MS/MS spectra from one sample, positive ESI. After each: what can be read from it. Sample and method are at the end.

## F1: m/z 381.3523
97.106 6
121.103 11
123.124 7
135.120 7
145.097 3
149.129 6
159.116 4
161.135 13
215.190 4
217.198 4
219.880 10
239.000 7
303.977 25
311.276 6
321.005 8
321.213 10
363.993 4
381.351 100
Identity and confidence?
By mass alone: 145.097 C6H13N2O2+. Retention time: 10.9 min.

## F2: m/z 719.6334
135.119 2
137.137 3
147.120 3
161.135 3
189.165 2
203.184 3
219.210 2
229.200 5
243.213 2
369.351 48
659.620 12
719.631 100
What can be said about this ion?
Ion C49H83O3+, likely [M+H]+ of C49H82O3; structure open. A better scan would help confirm this. Confidence 0.74. Retention time: 10.9 min.
Annotated peaks: 719.631 C49H83O3+ (precursor) | 369.351 C27H45+ | 219.210 C16H27+ | 189.165 C14H21+
Possible structures for C49H82O3 [M+H]+ (probability): CCCCCc1oc(CCCCCCCCCCC(=O)OC2CCC3(C)C(=CCC4C3CCC3(C)C(C(C)CCCC(C)C)CCC43)C2)c(C)c1C, p=0.14 | CCCc1oc(CCCCCCCCCCCCC(=O)OC2CCC3(C)C(=CCC4C3CCC3(C)C(C(C)CCCC(C)C)CCC43)C2)c(C)c1C, p=0.12 | something else, p=0.74

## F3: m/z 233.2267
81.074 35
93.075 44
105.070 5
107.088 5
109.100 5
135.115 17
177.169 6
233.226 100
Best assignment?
Tentative composition C17H29+. Retention time: 10.7 min.

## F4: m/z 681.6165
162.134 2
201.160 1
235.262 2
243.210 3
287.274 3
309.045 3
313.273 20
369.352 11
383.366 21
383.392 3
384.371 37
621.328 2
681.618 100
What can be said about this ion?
Ranked ion formulas (unconfirmed): C41H81N2O5+, score 0.13. Retention time: 10.8 min.

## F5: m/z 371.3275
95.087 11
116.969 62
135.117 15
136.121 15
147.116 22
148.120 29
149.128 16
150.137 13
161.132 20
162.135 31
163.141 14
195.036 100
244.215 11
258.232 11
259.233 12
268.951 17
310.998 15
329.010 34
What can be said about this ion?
By mass alone: 149.128 C6H17N2O2+, 135.117 C10H15+. Retention time: 10.7 min.

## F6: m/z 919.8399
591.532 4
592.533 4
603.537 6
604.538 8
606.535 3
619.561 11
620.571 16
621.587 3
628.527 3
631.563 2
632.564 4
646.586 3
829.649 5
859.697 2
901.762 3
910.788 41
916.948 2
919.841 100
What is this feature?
Composition C57H111N2O6+; not identified further. This ion alone may not settle the call. Retention time: 10.8 min.

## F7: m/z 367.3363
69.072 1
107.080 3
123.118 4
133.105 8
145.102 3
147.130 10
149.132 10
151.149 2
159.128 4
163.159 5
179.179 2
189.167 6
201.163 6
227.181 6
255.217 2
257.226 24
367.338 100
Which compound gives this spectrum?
Tentative composition C27H43+. A better scan would help confirm this. Retention time: 10.8 min.

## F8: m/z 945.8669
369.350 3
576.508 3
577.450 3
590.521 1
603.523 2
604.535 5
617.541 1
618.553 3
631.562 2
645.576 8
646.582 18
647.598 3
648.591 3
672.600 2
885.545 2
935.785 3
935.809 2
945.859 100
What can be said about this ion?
Tentative composition C60H114NO6+. What was isolated is the M+1 isotope of that ion. Retention time: 10.9 min.

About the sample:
Source given for the study: Homo sapiens/Rattus norvegicus
Method: QTOF positive mode
Dataset: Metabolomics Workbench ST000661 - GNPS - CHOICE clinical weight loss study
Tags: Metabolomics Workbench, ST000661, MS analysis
